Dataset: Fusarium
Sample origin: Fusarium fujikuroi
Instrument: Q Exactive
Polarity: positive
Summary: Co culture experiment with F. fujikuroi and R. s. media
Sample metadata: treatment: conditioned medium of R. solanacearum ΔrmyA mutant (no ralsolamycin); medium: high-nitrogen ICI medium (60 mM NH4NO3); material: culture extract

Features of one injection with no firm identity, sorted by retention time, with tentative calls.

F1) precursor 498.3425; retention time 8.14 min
59.050	8	C3H7O+
101.061	8	C5H9O2+
105.071	6	C8H9+
115.076	10	C6H11O2+
121.065	12	C8H9O+
143.071	9
186.222	9	C12H28N+
209.133	8	C16H17+
227.143	11	C16H19O+
317.227	12
319.242	8	C24H31+ (loss of C3H17NO7)
335.237	66	C24H31O+ (loss of C3H17NO6)
336.240	8
337.253	13	C24H33O+ (loss of C3H15NO6)
353.247	33	C24H33O2+ (loss of C3H15NO5)
354.251	7
355.264	8	C24H35O2+ (loss of C3H13NO5)
356.268	6
410.270	9	C26H36NO3+ (loss of CH12O4)
411.162	7
427.284	28	C27H39O4+ (loss of H9NO3)
428.287	12
429.300	9
445.295	100	C27H41O5+ (loss of 2 H2O + NH3)
446.298	36
447.303	6
464.318	6
482.327	15	C27H46O7+•
Which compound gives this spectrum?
C27H48NO7+; most likely C27H44O7 as [M+NH4]+. No structure assigned. Confidence 0.90.
Possible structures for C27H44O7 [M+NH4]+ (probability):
- CC(CCC(=O)OCC(O)CO)C1CCC2C3C(=O)CC4CC(O)CCC4(C)C3CC(O)C12C (in silico): 20%
- not listed: 80%

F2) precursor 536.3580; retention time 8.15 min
76.040	23	C2H6NO2+
114.055	17	C5H8NO2+
130.087	25	C6H12NO2+
158.081	16	C7H12NO3+
209.133	19	C16H17+
227.143	31	C16H19O+
253.159	12	C18H21O+
317.227	26
319.242	32
335.237	100
336.240	27
337.253	66
353.248	21
410.269	27	C23H38O6+•
411.272	11
412.285	40	C23H40O6+•
428.280	16	C23H40O7+•
464.316	44	C30H42NO3+ (loss of H8O4)
465.319	16
466.331	61
482.326	62	C30H44NO4+ (loss of 3 H2O)
483.330	19
484.342	42
500.337	32	C30H46NO5+ (loss of 2 H2O)
501.340	11
502.352	15
518.348	25	C30H48NO6+ (loss of H2O)
520.363	15
What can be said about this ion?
C30H50NO7+; most likely C30H49NO7 as [M+H]+. No structure assigned. Confidence 0.72.

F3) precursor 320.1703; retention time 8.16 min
73.066	12	C4H9O+
97.102	3
101.060	5	C5H9O2+
105.071	8	C8H9+
115.076	31	C6H11O2+
143.071	100
144.074	9
Identity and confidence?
C14H26NO7+; most likely C14H22O7 as [M+NH4]+. No structure assigned. Confidence 0.85.

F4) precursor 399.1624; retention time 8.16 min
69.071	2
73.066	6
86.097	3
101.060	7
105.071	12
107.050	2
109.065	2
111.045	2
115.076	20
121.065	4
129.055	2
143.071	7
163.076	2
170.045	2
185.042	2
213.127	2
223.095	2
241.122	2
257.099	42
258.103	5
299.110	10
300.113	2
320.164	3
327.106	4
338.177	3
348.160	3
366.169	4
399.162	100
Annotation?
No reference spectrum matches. Formula: undetermined. Small ions: 105.071 C8H9+, 101.060 C5H9O2+, 86.097 C5H12N+, 73.066 C4H9O+.

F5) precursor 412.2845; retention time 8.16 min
73.066	40	C4H9O+
76.040	33	C2H6NO2+
87.045	21	C4H7O2+
100.113	46	C6H14N+
101.060	26	C5H9O2+
105.071	100	C8H9+
115.076	32	C6H11O2+
121.065	75	C8H9O+
143.071	41
158.081	23	C7H12NO3+
185.133	46	C14H17+
209.133	27	C16H17+
211.112	29	C15H15O+
213.128	32	C15H17O+ (loss of C11H21NO2)
227.143	26	C16H19O+ (loss of C10H19NO2)
239.107	29	C16H15O2+ (loss of C10H23NO)
249.091	21
265.124	18
319.242	36	C24H31+ (loss of C2H7NO3)
334.144	26
336.160	42
337.253	62	C24H33O+ (loss of C2H5NO2)
352.155	25
354.170	28
364.154	29
380.149	25
382.165	26
412.284	42	precursor
Best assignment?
Best ion formula, uncertain: C26H38NO3+. This scan alone may not settle the call. Confidence 0.88.

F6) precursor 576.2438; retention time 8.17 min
73.066	14	C4H9O+
101.060	24	C5H9O2+
103.040	45	C4H7O3+
107.050	16	C7H7O+
115.076	17	C6H11O2+
117.055	15	C5H9O3+
143.071	14
154.050	30	C7H8NO3+
159.117	16	C12H15+
170.045	13	C7H8NO4+
175.123	15
185.133	32	C14H17+
196.061	14	C9H10NO4+
211.112	38	C15H15O+
213.127	26	C15H17O+
239.107	31	C16H15O2+
241.123	17	C16H17O2+
270.098	20	C12H16NO6+
318.149	24	C21H20NO2+
336.159	24	C21H22NO3+
337.252	23
346.144	16	C19H22O6+•
364.155	14	C22H22NO4+
412.285	17
470.292	45
486.249	23	C27H36NO7+ (loss of C2H2O4)
504.265	17
574.315	100
What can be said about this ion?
C29H38NO11+; most likely C29H37NO11 as [M+H]+. No structure assigned. Confidence 0.83.

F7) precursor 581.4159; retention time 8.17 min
101.061	25	C5H9O2+
115.076	32	C6H11O2+
130.087	22	C6H12NO2+
143.070	24
227.143	22	C16H19O+
319.241	29
335.237	96
336.240	31
337.252	61
353.247	24	C19H33N2O4+
410.268	27	C23H38O6+•
412.284	39	C23H40O6+•
428.279	25	C23H40O7+•
464.315	83
465.320	32
466.331	71
472.245	66
473.248	27
474.263	32
482.326	100	C30H44NO4+ (loss of C2H13NO3)
483.329	42
484.341	47
500.337	99	C30H46NO5+ (loss of C2H11NO2)
501.341	34
502.348	21
518.348	86	C30H48NO6+ (loss of C2H9NO)
519.351	47
520.365	28	C30H50NO6+ (loss of C2H7NO)
What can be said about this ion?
Best ion formula, uncertain: C32H57N2O7+. Confidence 0.56.

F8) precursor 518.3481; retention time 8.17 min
76.040	14	C2H6NO2+
114.055	20	C5H8NO2+
130.087	21	C6H12NO2+
147.077	10
158.081	9	C7H12NO3+
209.133	11	C16H17+
227.143	23	C16H19O+
253.158	10	C18H21O+
317.227	22
319.242	14
335.237	100
336.240	26
337.252	32	C24H33O+ (loss of C6H15NO5)
353.247	30	C24H33O2+ (loss of C6H15NO4)
355.263	8	C24H35O2+ (loss of C6H13NO4)
410.269	33	C23H38O6+•
411.273	12
412.284	15
428.280	25	C26H38NO4+ (loss of C4H10O2)
464.316	12	C30H42NO3+ (loss of 3 H2O)
466.332	27
482.326	27	C30H44NO4+ (loss of 2 H2O)
483.329	11
484.343	17
500.337	33	C30H46NO5+ (loss of H2O)
501.338	12
502.352	30
518.348	45	precursor
What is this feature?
Best ion formula, uncertain: C30H48NO6+. Another ion of the same compound would help confirm this. Confidence 0.69.

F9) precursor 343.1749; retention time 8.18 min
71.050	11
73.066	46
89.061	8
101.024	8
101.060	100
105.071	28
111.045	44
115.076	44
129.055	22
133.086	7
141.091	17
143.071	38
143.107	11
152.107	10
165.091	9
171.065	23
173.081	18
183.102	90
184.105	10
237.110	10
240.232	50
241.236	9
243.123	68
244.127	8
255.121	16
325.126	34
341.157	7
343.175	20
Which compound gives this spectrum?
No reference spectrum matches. Formula candidates: C17H27O7+ (76% of fragment height). Top candidate: [M+H]+ of C17H26O7. If C17H27O7+: peaks explained: 243.123 C12H19O5+, 183.102 C10H15O3+, 173.081 C8H13O4+, 171.065 C8H11O4+, 165.091 C10H13O2+, 143.107 C8H15O2+, 141.091 C8H13O2+, 133.086 C6H13O3+, 129.055 C6H9O3+, 115.076 C6H11O2+, 111.045 C6H7O2+, 105.071 C8H9+, 101.060 C5H9O2+, 101.024 C4H5O3+, 89.061 C4H9O2+, 73.066 C4H9O+, 71.050 C4H7O+.

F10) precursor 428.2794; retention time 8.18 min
73.066	12	C4H9O+
76.040	13	C2H6NO2+
89.061	10
100.113	31	C6H14N+
101.060	14	C5H9O2+
105.070	24	C8H9+
107.050	13	C7H7O+
115.076	16	C6H11O2+
126.056	12	C6H8NO2+
143.071	14
159.117	24	C12H15+
185.132	14	C14H17+
187.112	10	C13H15O+
196.061	100	C9H10NO4+
209.134	11	C16H17+
213.128	22	C15H17O+
214.071	44
227.143	11	C16H19O+
239.107	11	C16H15O2+ (loss of C10H23NO2)
241.123	22	C16H17O2+ (loss of C10H21NO2)
265.122	10
319.243	16	C24H31+ (loss of C2H7NO4)
325.144	14
336.160	19
337.253	25	C24H33O+ (loss of C2H5NO3)
352.154	12
364.155	13
412.284	13
What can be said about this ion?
Best ion formula, uncertain: C26H38NO4+. Another ion of the same compound would help confirm this. Confidence 0.90.

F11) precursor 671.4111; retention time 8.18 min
76.040	12	C2H6NO2+
114.055	5	C5H8NO2+
130.087	10	C6H12NO2+
134.118	12	C6H16NO2+
158.081	8	C7H12NO3+
159.117	5	C12H15+
189.076	33	C8H13O5+
199.149	5	C15H19+
209.133	13	C16H17+
213.164	6	C16H21+
227.143	15	C16H19O+
319.243	34	C24H31+
320.246	11
335.236	5
337.253	95	C24H33O+
338.256	27
394.275	8
412.285	100	C23H40O6+•
413.288	29
466.332	50	C27H46O6+•
467.335	21
484.342	41	C27H48O7+•
485.346	15
502.355	10	C30H48NO5+ (loss of C4H11NO6)
600.353	20
601.354	5
618.362	6	C34H52NO9+ (loss of 2 H2O + NH3)
636.376	11	C34H54NO10+ (loss of H2O + NH3)
Which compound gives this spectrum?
Best ion formula, uncertain: C34H59N2O11+. Another ion of the same compound would help confirm this. Confidence 0.83.

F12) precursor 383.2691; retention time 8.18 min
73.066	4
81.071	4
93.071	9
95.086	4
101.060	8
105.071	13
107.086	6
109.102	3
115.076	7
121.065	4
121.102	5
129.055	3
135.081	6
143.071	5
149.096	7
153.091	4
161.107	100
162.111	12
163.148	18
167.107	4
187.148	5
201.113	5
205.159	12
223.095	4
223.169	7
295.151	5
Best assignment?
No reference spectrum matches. Formula candidates: C24H35N2O2+ (83% of fragment height). Small ions: 163.148 C12H19+, 161.107 C10H13N2+, 107.086 C8H11+, 105.071 C8H9+, 101.060 C5H9O2+, 93.071 C7H9+.

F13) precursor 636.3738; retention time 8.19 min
73.066	13	C4H9O+
76.040	20	C2H6NO2+
100.113	26	C6H14N+
101.060	13	C5H9O2+
114.055	16	C5H8NO2+
130.087	23	C6H12NO2+
189.076	55	C8H13O5+
209.133	24	C16H17+
227.143	23	C16H19O+
293.227	13	C22H29+
319.242	48	C24H31+
320.246	14
335.237	15	C24H31O+
337.252	100	C24H33O+
338.256	23
394.274	23	C26H36NO2+
412.285	59	C26H38NO3+
413.289	13
466.332	58	C30H44NO3+ (loss of C4H10O7)
467.335	18
484.342	31	C30H46NO4+ (loss of C4H8O6)
485.344	12
502.352	30
503.357	12
518.219	22
600.353	13	C34H50NO8+ (loss of 2 H2O)
618.364	21	C34H52NO9+ (loss of H2O)
636.374	28	precursor
Identity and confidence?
Best ion formula, uncertain: C34H54NO10+. Another ion of the same compound would help confirm this. Confidence 0.88.

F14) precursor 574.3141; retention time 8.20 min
73.066	6	C4H9O+
101.060	11	C5H9O2+
103.040	10	C4H7O3+
105.070	6	C8H9+
107.050	10	C7H7O+
115.076	10	C6H11O2+
143.070	6
154.050	7	C7H8NO3+
175.124	5
185.133	8	C14H17+
196.061	5	C9H10NO4+
211.112	10	C15H15O+
213.128	6	C15H17O+
239.107	8
241.122	4	C11H22KO3+
318.150	7
335.237	6	C19H36KO2+
336.159	6	C16H27KNO4+
337.249	6
346.144	6	C17H25KNO4+
364.154	5	C17H27KNO5+
413.286	6	C25H42KO2+ (loss of C5H7NO5)
470.287	13	C23H45KNO6+ (loss of C7H4O)
485.287	12	C24H46KO7+ (loss of C6H3N)
486.252	5	C30H39KO3+•
487.303	4
572.320	6
574.314	100	precursor
Which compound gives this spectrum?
Best ion formula, uncertain: C30H49KNO7+. Another ion of the same compound would help confirm this. Confidence 0.67.

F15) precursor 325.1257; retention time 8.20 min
55.055	6	C4H7+
73.066	43	C4H9O+
101.060	100	C5H9O2+
102.064	6
105.071	94	C8H9+
106.074	10
107.050	20	C7H7O+
111.006	7	C3H4NaO3+
115.076	99	C6H11O2+
116.079	8
121.029	49	C7H5O2+
121.065	8	C8H9O+
129.055	13	C6H9O3+ (loss of C8H13NaO4)
135.081	9	C9H11O+ (loss of C5H11NaO6)
135.117	13	C10H15+ (loss of C4H7NaO7)
139.076	6	C8H11O2+ (loss of C6H11NaO5)
143.071	98
144.074	8
149.059	7	C9H9O2+ (loss of C5H13NaO5)
163.076	17	C10H11O2+ (loss of C4H11NaO5)
165.053	17	C7H10NaO3+ (loss of C7H12O4)
181.086	8	C10H13O3+ (loss of C4H9NaO4)
221.081	6	C12H13O4+ (loss of C2H9NaO3)
237.110	35	C11H18NaO4+ (loss of C3H4O3)
237.147	6	C12H22NaO3+ (loss of C2O4)
249.112	6
291.123	6
325.126	85	precursor
What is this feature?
C14H22NaO7+; most likely C14H22O7 as [M+Na]+. No structure assigned. Confidence 0.90.
